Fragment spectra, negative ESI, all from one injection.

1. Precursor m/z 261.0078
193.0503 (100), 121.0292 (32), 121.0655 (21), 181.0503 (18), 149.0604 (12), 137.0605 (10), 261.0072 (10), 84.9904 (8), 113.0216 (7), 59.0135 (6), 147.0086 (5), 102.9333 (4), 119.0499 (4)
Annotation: Composition C9H9O7S-; not identified further. A better scan would help confirm this. Some main peaks are unassigned, so the spectrum may be mixed. The spectrum may be mixed. Observed at 8.3 min. Collision energy 35.

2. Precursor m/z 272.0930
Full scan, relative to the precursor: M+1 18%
124.0400 (100, C6H6NO2-), 94.0295 (64, C5H4NO-), 66.0347 (10, C4H4N-), 151.9234 (7), 81.9424 (7), 91.0352 (7), 167.9184 (6), 185.0462 (6), 130.9249 (6), 73.9021 (6)
Annotation: Likely formula C15H15NO4 ([M-H]-, ion C15H14NO4-). Observed at 8.6 min. Collision energy 35.

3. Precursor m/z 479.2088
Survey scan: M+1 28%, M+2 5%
337.1443 (100, C18H22FO5-), 479.2083 (96, C25H32FO8- precursor), 413.1967 (81), 375.1611 (53, C21H24FO5-), 357.1506 (16, C21H22FO4-), 322.1209 (14, C17H19FO5-•), 277.1233 (8, C16H18FO3-), 265.1231 (7), 187.0397 (7, C11H7O3-)
Annotation: [M+HCOO]- of C24H31FO6; probably Triamcinolone acetonide, CC1(C)OC2CC3C4CCC5=CC(=O)C=CC5(C)C4(F)C(O)CC3(C)C2(C(=O)CO)O1 or a near isomer. Observed at 9.2 min. Collision energy 35.
Chance of each structure for C24H31FO6 [M+HCOO]-: Triamcinolone acetonide, CC1(C)OC2CC3C4CCC5=CC(=O)C=CC5(C)C4(F)C(O)CC3(C)C2(C(=O)CO)O1 0.49 | CC1(C)OC2CC3C4CCC56C=CC(=O)C5C6(C)C4(F)C(O)CC3(C)C2(C(=O)CO)O1 0.05 | not listed 0.46

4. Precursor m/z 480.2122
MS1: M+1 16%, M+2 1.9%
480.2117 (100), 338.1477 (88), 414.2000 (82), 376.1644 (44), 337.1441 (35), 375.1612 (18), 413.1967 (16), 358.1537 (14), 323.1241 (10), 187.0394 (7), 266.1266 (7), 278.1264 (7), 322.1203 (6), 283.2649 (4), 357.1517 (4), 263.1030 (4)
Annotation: Composition C25H32FO8-; not identified further. The selected precursor is its M+1 isotope peak. Observed at 9.2 min. Collision energy 35.

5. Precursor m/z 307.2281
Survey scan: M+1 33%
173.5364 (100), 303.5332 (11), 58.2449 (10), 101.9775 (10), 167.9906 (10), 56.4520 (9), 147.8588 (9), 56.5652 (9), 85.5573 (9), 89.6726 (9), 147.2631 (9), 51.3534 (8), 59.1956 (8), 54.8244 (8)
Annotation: Composition C19H31O3-; not identified further. A better scan would help confirm this. Some main peaks are unassigned, so the spectrum may be mixed. Observed at 10.6 min. Collision energy 35.

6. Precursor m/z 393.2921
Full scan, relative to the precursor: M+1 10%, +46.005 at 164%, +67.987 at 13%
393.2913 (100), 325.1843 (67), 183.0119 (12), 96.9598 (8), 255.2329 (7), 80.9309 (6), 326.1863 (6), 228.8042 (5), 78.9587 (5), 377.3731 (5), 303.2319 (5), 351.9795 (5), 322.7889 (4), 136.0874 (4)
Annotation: Tentative composition C24H39O4-. The selected precursor is its M+2 isotope peak. Observed at 10.7 min. Collision energy 35.

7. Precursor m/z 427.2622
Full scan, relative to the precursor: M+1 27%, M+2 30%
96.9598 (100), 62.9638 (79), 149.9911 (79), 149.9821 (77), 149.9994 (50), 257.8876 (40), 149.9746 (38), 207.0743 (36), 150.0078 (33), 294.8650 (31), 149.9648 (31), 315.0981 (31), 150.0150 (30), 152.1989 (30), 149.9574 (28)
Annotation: Tentative composition C24H40ClO4-. Another ion of the same compound would help confirm this. Some main peaks are unassigned, so the spectrum may be mixed. Observed at 10.7 min. Collision energy 35.

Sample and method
Species: Homo sapiens
Instrument: Thermo Fusion Tribrid Orbitrap
Material: colon biopsy
Clinical group: ulcerative colitis
Treatment: before FMT-AID
Sample metadata: chromatography: Reversed phase; ACQUITY UPLC CSH C18 (100 x 1 mm, 1.7 um); sample source: Biopsy; factor: Pre-FMT
Study: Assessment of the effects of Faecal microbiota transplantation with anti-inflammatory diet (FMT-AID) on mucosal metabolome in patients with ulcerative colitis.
